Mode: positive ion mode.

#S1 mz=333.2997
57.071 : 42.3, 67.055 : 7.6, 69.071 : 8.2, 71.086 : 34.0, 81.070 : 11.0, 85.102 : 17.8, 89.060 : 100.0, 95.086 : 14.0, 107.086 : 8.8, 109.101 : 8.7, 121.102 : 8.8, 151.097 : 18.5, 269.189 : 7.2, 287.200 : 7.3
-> [M+H]+ of C19H40O4; a weak lead is 2-[2-(2-tridecoxyethoxy)ethoxy]ethanol, CCCCCCCCCCCCCOCCOCCOCCO or something close to it. Class: Organooxygen compounds. RT 596 s.
Structure candidates for C19H40O4 [M+H]+, most likely first: 2-[2-(2-tridecoxyethoxy)ethoxy]ethanol, CCCCCCCCCCCCCOCCOCCOCCO, p=0.58 | 2-[2-[2-(11-methyldodecoxy)ethoxy]ethoxy]ethanol, CC(C)CCCCCCCCCCOCCOCCOCCO, p=0.04 | other, p=0.38
Fragment ions: 151.097: C6H15O4+ | 109.101: C8H13+ | 107.086: C8H11+ | 95.086: C7H11+ | 85.102: C6H13+ | 81.070: C6H9+ | 71.086: C5H11+ | 69.071: C5H9+ | 67.055: C5H7+ | 57.071: C4H9+

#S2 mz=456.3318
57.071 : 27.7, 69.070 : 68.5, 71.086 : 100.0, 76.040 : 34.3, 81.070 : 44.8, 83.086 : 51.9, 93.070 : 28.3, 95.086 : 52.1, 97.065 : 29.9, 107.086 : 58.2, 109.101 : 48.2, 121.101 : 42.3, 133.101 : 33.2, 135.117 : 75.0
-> Best ion formula, uncertain: C25H46NO6+. RT 595 s.
Fragment ions: 109.101: C8H13+ | 107.086: C8H11+ | 97.065: C6H9O+ | 95.086: C7H11+ | 93.070: C7H9+ | 83.086: C6H11+ | 81.070: C6H9+ | 71.086: C5H11+ | 69.070: C5H9+ | 57.071: C4H9+

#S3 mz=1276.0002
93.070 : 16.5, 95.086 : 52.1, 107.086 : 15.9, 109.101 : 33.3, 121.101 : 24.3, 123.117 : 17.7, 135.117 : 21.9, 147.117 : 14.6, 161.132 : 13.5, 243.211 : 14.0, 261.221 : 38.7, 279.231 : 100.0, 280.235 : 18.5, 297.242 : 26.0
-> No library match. No confident formula. Small ions: 161.132 C12H17+, 109.101 C8H13+, 107.086 C8H11+, 95.086 C7H11+, 93.070 C7H9+. RT 597 s.

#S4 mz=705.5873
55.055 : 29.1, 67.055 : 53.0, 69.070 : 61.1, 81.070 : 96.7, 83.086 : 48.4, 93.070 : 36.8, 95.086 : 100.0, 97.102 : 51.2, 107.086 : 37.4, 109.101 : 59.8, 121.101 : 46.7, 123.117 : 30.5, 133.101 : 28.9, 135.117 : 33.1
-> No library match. No confident formula. Small ions: 109.101 C8H13+, 107.086 C8H11+, 97.102 C7H13+, 95.086 C7H11+, 93.070 C7H9+, 83.086 C6H11+, 81.070 C6H9+. RT 595 s.

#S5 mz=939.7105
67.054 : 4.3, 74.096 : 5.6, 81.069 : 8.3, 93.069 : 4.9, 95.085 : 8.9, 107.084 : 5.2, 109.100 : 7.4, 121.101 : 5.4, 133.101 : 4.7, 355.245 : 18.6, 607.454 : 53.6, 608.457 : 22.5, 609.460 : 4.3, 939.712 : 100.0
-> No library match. No confident formula. RT 595 s.

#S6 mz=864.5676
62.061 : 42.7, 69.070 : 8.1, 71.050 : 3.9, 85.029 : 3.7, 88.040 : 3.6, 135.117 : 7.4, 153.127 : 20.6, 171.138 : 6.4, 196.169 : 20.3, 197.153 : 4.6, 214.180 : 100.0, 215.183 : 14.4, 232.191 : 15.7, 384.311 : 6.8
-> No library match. No confident formula. Small ions: 171.138 C10H19O2+, 153.127 C10H17O+. RT 597 s.

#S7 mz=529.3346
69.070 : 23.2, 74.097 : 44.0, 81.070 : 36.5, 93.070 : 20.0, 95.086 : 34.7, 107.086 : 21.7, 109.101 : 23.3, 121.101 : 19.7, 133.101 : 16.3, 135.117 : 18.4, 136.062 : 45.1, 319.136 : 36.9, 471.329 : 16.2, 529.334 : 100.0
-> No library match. No confident formula. Small ions: 136.062 C5H6N5+, 109.101 C8H13+, 107.086 C8H11+, 95.086 C7H11+, 93.070 C7H9+, 81.070 C6H9+. RT 596 s.

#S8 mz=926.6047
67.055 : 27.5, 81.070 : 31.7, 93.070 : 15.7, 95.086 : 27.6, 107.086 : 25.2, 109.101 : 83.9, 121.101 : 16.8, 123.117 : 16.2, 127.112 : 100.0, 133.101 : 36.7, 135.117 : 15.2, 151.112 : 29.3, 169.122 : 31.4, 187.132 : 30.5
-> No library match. No confident formula. Small ions: 169.122 C10H17O2+, 151.112 C10H15O+, 127.112 C8H15O+, 109.101 C8H13+, 107.086 C8H11+, 95.086 C7H11+, 93.070 C7H9+, 81.070 C6H9+. RT 595 s.

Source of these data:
Source given for the study: environmental samples
MS platform: Q Exactive HF
Preparation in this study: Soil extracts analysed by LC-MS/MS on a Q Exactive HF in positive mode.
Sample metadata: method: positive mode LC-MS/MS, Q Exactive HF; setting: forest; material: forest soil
Dataset: Tuebingen Forest Soil Meta-Metabolome
Accession: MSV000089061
